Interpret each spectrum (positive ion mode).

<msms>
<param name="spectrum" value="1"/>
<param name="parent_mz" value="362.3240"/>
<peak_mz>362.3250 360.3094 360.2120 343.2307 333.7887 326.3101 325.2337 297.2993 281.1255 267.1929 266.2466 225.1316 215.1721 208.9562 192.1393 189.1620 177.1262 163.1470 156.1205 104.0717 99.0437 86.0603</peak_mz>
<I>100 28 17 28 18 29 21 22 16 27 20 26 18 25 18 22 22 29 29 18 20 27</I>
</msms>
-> Best ion formula, uncertain: C20H44NO4+. This scan alone may not settle the call. RT = 5.4 min

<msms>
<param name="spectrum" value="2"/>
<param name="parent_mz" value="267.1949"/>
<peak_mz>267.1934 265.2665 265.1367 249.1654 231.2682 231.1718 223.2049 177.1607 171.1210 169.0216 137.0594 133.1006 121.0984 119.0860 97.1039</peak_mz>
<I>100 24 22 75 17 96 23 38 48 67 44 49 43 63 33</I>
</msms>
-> Best ion formula, uncertain: C16H27O3+. RT = 5.6 min

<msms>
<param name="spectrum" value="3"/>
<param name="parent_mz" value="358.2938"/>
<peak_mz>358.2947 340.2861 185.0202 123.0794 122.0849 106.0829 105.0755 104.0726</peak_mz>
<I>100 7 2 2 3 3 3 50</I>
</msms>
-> The ion is C20H40NO4+. This scan alone may not settle the call. RT = 5.6 min

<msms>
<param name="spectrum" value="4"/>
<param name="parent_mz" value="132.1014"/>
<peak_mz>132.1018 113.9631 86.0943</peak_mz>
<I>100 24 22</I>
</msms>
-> Best ion formula, uncertain: C6H14NO2+. This scan alone may not settle the call. RT = 5.6 min

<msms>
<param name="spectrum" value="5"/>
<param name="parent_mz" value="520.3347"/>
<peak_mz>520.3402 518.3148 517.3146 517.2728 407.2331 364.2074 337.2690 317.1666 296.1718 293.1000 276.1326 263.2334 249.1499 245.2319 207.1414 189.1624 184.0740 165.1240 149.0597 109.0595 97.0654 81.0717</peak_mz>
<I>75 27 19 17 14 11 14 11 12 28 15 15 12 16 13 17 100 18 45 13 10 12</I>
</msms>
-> Tentatively the lipid LPC 18:2 (C26H50NO7P, [M+H]+). This scan alone may not settle the call. Estimated probability 0.53. RT = 5.6 min.
Assigned peaks: 97.0654: C6H9O+; 149.0597: C9H9O2+; 189.1624: C14H21+; 249.1499: C15H21O3+; 407.2331: C23H36O4P+; 520.3402: precursor

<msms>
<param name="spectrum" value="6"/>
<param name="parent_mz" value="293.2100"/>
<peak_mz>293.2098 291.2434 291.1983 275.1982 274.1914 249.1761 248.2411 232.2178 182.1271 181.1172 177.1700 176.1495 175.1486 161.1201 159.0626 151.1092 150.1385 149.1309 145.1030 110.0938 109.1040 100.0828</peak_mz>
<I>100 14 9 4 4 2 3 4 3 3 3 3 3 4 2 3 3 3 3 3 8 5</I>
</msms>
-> The ion is C18H29O3+. This scan alone may not settle the call. RT = 5.7 min

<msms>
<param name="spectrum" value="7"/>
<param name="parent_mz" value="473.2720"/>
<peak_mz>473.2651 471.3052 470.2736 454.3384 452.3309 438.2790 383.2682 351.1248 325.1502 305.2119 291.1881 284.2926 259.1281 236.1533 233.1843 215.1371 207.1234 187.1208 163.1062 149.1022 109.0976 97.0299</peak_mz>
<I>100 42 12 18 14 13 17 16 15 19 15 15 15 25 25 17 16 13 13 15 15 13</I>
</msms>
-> Fragments with one fitting formula: 163.1062 C6H15N2O3+. RT = 5.7 min

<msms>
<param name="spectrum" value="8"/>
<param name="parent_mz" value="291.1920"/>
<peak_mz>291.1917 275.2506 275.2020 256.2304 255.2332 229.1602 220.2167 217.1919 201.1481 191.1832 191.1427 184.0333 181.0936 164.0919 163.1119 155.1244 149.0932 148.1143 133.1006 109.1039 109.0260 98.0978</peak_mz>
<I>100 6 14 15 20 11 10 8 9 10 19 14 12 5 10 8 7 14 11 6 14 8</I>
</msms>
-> Best ion formula, uncertain: C16H28NaO3+. This ion alone may not settle the call. RT = 5.8 min

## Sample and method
Organism: Homo sapiens
MS platform: maXis
Study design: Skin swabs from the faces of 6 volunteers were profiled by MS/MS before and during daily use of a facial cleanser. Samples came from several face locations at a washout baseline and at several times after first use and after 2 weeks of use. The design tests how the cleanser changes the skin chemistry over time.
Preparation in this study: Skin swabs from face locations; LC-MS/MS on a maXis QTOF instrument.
Time: end of washout, week 4
Treatment: no cleanser (washout, water only)
Material: facial skin swab
Data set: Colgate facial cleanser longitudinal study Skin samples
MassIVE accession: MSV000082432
